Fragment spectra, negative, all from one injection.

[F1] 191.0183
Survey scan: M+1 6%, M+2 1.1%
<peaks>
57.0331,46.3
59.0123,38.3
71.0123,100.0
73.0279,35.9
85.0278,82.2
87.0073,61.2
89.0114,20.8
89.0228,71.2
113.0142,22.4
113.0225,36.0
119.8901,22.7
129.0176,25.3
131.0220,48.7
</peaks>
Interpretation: Best ion formula, uncertain: C6H7O7-. A better scan would help confirm this. Much of the strong signal is not assigned to this ion. Retention 6.2 min. Collision energy 35.

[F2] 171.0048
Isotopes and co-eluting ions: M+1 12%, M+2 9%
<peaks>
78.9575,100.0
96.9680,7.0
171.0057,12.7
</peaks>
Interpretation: Likely formula C3H9O6P ([M-H]-, ion C3H8O6P-). Much of the strong signal is not assigned to this ion. Retention 8.1 min. Collision energy 35.

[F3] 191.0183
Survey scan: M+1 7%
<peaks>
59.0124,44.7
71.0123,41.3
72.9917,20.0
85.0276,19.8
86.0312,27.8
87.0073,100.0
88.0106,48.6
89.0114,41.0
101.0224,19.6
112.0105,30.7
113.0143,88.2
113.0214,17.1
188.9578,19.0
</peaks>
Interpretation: Best ion formula, uncertain: C6H7O7-. Much of the strong signal is not assigned to this ion. Retention 7.4 min. Collision energy 35.

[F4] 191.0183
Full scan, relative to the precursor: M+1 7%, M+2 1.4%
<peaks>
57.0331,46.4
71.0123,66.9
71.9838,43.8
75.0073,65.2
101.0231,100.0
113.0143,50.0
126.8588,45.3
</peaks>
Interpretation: Likely formula C6H8O7 ([M-H]-, ion C6H7O7-). Retention 4.9 min. Collision energy 35.

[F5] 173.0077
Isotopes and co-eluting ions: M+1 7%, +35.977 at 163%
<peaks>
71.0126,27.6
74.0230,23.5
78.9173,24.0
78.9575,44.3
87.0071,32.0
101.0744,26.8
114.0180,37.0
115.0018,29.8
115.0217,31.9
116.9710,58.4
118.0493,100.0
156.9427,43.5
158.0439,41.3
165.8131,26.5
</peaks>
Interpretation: Composition C6H5O6-; not identified further. A better scan would help confirm this. Much of the strong signal is not assigned to this ion. Retention 6.6 min. Collision energy 35.

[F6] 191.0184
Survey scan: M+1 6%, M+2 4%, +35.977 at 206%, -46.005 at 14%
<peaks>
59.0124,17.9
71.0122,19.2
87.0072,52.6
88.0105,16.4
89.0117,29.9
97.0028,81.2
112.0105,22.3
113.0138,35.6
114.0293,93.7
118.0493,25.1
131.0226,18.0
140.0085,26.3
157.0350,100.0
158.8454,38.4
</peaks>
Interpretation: Composition C6H7O7-; not identified further. A better scan would help confirm this. Much of the strong signal is not assigned to this ion. Retention 6.8 min. Collision energy 35.

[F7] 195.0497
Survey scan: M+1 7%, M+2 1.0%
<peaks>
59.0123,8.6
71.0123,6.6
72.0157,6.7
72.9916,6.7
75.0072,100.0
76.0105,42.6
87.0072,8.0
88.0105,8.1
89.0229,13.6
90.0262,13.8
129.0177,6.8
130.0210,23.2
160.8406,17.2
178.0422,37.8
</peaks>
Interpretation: Composition C6H11O7-; not identified further. A better scan would help confirm this. Much of the strong signal is not assigned to this ion. Retention 6.8 min. Collision energy 35.

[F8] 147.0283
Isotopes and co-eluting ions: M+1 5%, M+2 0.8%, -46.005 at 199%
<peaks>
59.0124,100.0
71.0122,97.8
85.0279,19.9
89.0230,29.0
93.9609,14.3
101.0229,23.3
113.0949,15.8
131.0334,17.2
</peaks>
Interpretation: Best ion formula, uncertain: C5H7O5-. Much of the strong signal is not assigned to this ion. Retention 6.2 min. Collision energy 35.

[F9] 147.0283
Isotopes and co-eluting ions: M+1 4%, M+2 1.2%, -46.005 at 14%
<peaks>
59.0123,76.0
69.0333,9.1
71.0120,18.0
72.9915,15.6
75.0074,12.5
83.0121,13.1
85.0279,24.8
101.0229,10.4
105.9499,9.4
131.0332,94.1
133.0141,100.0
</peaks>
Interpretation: Neutral losses: CH2O2 to 101.0229, CH2O2 + H2O to 83.0121. Retention 5.8 min. Collision energy 35.

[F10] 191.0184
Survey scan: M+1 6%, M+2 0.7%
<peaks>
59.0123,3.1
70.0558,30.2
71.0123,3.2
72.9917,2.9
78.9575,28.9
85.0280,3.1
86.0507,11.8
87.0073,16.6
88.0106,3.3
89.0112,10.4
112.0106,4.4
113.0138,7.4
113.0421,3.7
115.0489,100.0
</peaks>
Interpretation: Best ion formula, uncertain: C6H7O7-. This ion alone may not settle the call. Much of the strong signal is not assigned to this ion. Retention 8.5 min. Collision energy 35.

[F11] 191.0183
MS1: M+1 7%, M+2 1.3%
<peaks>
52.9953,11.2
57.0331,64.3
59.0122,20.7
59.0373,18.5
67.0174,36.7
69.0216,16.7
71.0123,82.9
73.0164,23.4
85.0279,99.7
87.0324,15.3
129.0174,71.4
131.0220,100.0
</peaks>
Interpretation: Best ion formula, uncertain: C6H7O7-. A better scan would help confirm this. Much of the strong signal is not assigned to this ion. Retention 5.4 min. Collision energy 35.

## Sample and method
Sample origin: Mus musculus
Mass spectrometer: Thermo Q Exactive Orbitrap
Preparation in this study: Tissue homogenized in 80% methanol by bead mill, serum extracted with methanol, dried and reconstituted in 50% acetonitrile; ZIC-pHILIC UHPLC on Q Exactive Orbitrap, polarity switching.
Sample metadata: time: embryonic day 15; genotype: Akita diabetic dam; health: diabetic pregnancy (hyperglycemic); material: fetal brain; treatment: 13C-glucose infusion of dam for 3 hours
Title: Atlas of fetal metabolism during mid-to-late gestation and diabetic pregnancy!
